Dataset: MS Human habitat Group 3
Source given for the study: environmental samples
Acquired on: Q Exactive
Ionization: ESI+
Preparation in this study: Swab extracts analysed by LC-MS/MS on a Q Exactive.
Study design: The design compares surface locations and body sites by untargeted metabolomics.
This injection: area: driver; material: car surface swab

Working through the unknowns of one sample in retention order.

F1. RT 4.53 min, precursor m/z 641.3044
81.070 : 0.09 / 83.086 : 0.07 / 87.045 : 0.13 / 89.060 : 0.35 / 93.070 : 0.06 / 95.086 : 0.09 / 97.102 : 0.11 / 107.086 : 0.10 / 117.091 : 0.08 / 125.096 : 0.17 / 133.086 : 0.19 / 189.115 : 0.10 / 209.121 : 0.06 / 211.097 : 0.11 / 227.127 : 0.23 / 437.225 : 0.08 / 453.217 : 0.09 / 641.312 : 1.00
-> By mass alone: 117.091 C6H13O2+, 107.086 C8H11+, 97.102 C7H13+, 95.086 C7H11+, 93.070 C7H9+, 89.060 C4H9O2+, 87.045 C4H7O2+, 83.086 C6H11+, 81.070 C6H9+. Formula: undetermined. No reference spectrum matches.

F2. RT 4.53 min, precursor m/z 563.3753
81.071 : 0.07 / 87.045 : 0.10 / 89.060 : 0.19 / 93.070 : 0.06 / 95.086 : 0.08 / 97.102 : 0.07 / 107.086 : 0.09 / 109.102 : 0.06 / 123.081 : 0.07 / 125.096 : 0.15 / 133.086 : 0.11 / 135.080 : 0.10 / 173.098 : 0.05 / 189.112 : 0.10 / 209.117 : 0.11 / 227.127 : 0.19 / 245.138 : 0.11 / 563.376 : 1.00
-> By mass alone: 123.081 C8H11O+, 109.102 C8H13+, 107.086 C8H11+, 97.102 C7H13+, 95.086 C7H11+, 93.070 C7H9+, 89.060 C4H9O2+, 87.045 C4H7O2+, 81.071 C6H9+. Formula: undetermined. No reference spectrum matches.

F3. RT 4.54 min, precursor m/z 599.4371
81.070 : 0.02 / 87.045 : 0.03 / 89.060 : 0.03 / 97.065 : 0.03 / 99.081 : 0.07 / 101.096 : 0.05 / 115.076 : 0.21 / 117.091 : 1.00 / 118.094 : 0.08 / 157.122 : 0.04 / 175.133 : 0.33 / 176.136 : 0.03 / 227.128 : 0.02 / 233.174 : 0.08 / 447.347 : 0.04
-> [M+H]+ of C30H62O11; best candidate, uncertain: PPG (10), CC(O)COC(C)COC(C)COC(C)COC(C)COC(C)COC(C)COC(C)COC(C)COC(C)CO. (p = 0.51).
Structure candidates for C30H62O11 [M+H]+, most likely first: PPG (10), CC(O)COC(C)COC(C)COC(C)COC(C)COC(C)COC(C)COC(C)COC(C)COC(C)CO 0.51 | CC(O)COC(C)COC(C)COC(C)COC(C)COCC(C)OCC(C)OCC(C)OCC(C)OCC(C)O 0.09 | none of these 0.40
Assigned peaks: 99.081 C6H11O+ | 101.096 C6H13O+ | 115.076 C6H11O2+ | 117.091 C6H13O2+ | 175.133 C9H19O3+ | 233.174 C12H25O4+

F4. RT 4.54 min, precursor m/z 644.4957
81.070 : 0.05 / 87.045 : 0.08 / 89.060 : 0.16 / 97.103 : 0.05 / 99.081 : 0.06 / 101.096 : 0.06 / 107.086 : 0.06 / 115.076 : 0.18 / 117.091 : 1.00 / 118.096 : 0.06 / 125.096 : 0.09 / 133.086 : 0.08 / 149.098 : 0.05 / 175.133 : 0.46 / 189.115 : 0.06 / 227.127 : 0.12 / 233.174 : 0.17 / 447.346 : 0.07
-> By mass alone: 117.091 C6H13O2+, 115.076 C6H11O2+, 107.086 C8H11+, 101.096 C6H13O+, 99.081 C6H11O+, 89.060 C4H9O2+, 87.045 C4H7O2+, 81.070 C6H9+. Formula: undetermined. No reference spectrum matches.

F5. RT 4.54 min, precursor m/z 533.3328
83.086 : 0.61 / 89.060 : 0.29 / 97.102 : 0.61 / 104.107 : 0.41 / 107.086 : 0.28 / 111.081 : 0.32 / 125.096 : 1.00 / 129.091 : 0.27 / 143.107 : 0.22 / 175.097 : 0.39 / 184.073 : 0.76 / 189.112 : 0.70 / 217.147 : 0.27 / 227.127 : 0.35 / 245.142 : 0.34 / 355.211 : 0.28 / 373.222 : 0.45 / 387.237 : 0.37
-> By mass alone: 143.107 C8H15O2+, 111.081 C7H11O+, 107.086 C8H11+, 104.107 C5H14NO+, 97.102 C7H13+, 89.060 C4H9O2+, 83.086 C6H11+. Candidate ion formulas, none certain: C28H45N4O6+ (96% of fragment height); C26H50N2O7P+ (96% of fragment height). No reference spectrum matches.

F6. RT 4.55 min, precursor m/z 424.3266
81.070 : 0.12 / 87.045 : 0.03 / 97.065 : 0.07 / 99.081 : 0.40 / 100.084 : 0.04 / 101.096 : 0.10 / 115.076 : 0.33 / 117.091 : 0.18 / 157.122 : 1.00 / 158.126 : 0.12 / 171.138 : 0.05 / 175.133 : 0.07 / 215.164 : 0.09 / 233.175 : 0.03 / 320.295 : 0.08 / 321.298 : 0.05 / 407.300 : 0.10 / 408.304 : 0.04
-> [M+NH4]+ of C21H42O7; best candidate, uncertain: C=CCOCC(C)OCC(C)OCC(C)OCC(C)OCC(C)OCC(C)O. Likely class: Organooxygen compounds. (p = 0.61).
Structure candidates for C21H42O7 [M+NH4]+, most likely first: C=CCOCC(C)OCC(C)OCC(C)OCC(C)OCC(C)OCC(C)O 0.61 | none of these 0.39
Assigned peaks: 81.070 C6H9+ | 97.065 C6H9O+ | 99.081 C6H11O+ | 101.096 C6H13O+ | 115.076 C6H11O2+ | 117.091 C6H13O2+ | 157.122 C9H17O2+ | 171.138 C10H19O2+ | 175.133 C9H19O3+ | 215.164 C12H23O3+ | 407.300 C21H43O7+ (NH3 lost)

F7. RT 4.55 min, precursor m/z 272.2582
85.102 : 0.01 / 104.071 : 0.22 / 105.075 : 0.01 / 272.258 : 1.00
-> [M+H]+ of C16H33NO2; probably 2-(Dodecyldimethylammonio)acetate, CCCCCCCCCCCC[N+](C)(C)CC(=O)[O-] or a near isomer. (p = 0.79).
Structure candidates for C16H33NO2 [M+H]+, most likely first: 2-(Dodecyldimethylammonio)acetate, CCCCCCCCCCCC[N+](C)(C)CC(=O)[O-] 0.79 | none of these 0.21
Assigned peaks: 85.102 C6H13+ | 104.071 C4H10NO2+ | 272.258 C16H34NO2+ precursor

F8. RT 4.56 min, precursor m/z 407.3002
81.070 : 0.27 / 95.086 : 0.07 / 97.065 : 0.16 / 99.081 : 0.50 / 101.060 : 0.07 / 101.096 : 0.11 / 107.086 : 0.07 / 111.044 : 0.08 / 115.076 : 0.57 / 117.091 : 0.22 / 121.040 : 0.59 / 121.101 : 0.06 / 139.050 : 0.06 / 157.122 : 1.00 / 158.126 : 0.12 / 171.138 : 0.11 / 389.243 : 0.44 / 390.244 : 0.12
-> Best ion formula, uncertain: C21H43O7+. Another ion of the same compound would help confirm this. (p = 0.63).
Assigned peaks: 81.070 C6H9+ | 95.086 C7H11+ | 97.065 C6H9O+ | 99.081 C6H11O+ | 101.060 C5H9O2+ | 101.096 C6H13O+ | 107.086 C8H11+ | 111.044 C6H7O2+ | 115.076 C6H11O2+ | 117.091 C6H13O2+ | 121.101 C9H13+ | 157.122 C9H17O2+ | 171.138 C10H19O2+

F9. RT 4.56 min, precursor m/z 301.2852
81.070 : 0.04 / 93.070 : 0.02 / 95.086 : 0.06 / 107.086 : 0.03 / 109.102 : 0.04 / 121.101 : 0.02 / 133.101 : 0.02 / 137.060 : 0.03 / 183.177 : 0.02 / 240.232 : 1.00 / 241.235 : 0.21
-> Ion C17H37N2O2+, likely [M+H]+ of C17H36N2O2; structure open. (p = 0.89).
Structure candidates for C17H36N2O2 [M+H]+, most likely first: lauramidopropyl dimethylamine oxide, CCCCCCCCCCCC(=O)NCCC[N+](C)(C)[O-] 0.28 | none of these 0.72
Assigned peaks: 95.086 C7H11+ | 240.232 C15H30NO+ (C2H7NO lost)

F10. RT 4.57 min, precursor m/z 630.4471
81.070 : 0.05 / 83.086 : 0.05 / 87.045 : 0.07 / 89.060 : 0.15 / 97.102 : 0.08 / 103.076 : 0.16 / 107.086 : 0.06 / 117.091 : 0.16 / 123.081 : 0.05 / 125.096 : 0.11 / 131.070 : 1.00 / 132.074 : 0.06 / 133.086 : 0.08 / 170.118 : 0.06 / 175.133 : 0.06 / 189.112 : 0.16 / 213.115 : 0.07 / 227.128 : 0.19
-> By mass alone: 123.081 C8H11O+, 117.091 C6H13O2+, 107.086 C8H11+, 103.076 C5H11O2+, 97.102 C7H13+, 89.060 C4H9O2+, 87.045 C4H7O2+, 83.086 C6H11+. Candidate ion formulas, none certain: C34H65NO7P+ (96% of fragment height); C32H66NNaO7P+ (96% of fragment height). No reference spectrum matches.

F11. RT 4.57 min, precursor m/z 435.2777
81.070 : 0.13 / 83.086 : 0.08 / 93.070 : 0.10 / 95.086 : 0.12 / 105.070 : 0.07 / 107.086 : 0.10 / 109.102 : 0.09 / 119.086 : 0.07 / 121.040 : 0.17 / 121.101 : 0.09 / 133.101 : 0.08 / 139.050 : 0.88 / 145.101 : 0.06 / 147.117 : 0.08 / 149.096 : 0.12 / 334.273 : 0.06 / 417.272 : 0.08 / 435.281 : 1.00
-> By mass alone: 147.117 C11H15+, 145.101 C11H13+, 139.050 C6H7N2O2+, 121.101 C9H13+, 119.086 C9H11+, 109.102 C8H13+, 107.086 C8H11+, 105.070 C8H9+, 95.086 C7H11+, 93.070 C7H9+, 83.086 C6H11+, 81.070 C6H9+. Formula: undetermined. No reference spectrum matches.

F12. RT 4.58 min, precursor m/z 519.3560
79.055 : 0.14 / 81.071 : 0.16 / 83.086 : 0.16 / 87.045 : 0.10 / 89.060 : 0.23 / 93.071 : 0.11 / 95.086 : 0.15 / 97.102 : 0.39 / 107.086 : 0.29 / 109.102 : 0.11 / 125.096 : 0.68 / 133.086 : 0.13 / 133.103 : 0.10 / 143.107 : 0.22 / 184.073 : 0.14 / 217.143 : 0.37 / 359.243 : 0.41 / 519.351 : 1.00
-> Best ion formula, uncertain: C27H51O9+.
Assigned peaks: 79.055 C6H7+ | 81.071 C6H9+ | 83.086 C6H11+ | 87.045 C4H7O2+ | 89.060 C4H9O2+ | 93.071 C7H9+ | 95.086 C7H11+ | 97.102 C7H13+ | 107.086 C8H11+ | 109.102 C8H13+ | 143.107 C8H15O2+ | 184.073 C9H12O4+• | 217.143 C11H21O4+ | 359.243 C19H35O6+ | 519.351 C27H51O9+ precursor

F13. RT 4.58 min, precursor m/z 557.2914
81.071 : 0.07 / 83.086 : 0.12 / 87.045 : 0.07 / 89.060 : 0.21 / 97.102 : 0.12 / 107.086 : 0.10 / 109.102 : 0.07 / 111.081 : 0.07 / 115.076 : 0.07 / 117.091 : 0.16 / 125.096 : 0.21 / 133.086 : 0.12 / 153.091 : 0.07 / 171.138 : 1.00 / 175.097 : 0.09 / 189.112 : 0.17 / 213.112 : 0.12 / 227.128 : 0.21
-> By mass alone: 117.091 C6H13O2+, 115.076 C6H11O2+, 111.081 C7H11O+, 109.102 C8H13+, 107.086 C8H11+, 97.102 C7H13+, 89.060 C4H9O2+, 87.045 C4H7O2+, 83.086 C6H11+, 81.071 C6H9+. Formula: undetermined. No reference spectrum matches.

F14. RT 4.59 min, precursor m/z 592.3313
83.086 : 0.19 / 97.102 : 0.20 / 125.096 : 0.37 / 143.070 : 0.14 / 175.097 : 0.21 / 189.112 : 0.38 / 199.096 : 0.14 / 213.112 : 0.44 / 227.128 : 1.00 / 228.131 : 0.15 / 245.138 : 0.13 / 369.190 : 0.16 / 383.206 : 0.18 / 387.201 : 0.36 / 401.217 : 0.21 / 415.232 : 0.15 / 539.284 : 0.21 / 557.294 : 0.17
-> Best ion formula, uncertain: C28H50NO12+.
Assigned peaks: 83.086 C6H11+ | 97.102 C7H13+ | 143.070 C7H11O3+ | 175.097 C8H15O4+ | 189.112 C9H17O4+ | 199.096 C10H15O4+ | 213.112 C11H17O4+ | 227.128 C12H19O4+ | 245.138 C12H21O5+ | 369.190 C19H29O7+ | 383.206 C20H31O7+ | 387.201 C19H31O8+ | 401.217 C20H33O8+ | 415.232 C21H35O8+ | 539.284 C28H43O10+ (2 H2O + NH3 lost) | 557.294 C28H45O11+ (H2O + NH3 lost)

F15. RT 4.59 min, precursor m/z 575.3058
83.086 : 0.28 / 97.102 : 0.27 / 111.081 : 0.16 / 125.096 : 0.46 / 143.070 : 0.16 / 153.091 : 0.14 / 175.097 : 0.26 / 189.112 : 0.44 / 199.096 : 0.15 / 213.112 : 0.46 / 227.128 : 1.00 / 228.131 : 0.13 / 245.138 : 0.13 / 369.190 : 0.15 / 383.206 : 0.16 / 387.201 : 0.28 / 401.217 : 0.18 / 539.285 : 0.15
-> Best ion formula, uncertain: C28H47O12+.
Assigned peaks: 83.086 C6H11+ | 97.102 C7H13+ | 111.081 C7H11O+ | 143.070 C7H11O3+ | 153.091 C9H13O2+ | 175.097 C8H15O4+ | 189.112 C9H17O4+ | 199.096 C10H15O4+ | 213.112 C11H17O4+ | 227.128 C12H19O4+ | 245.138 C12H21O5+ | 369.190 C19H29O7+ | 383.206 C20H31O7+ | 387.201 C19H31O8+ | 401.217 C20H33O8+ | 539.285 C28H43O10+ (2 H2O lost)
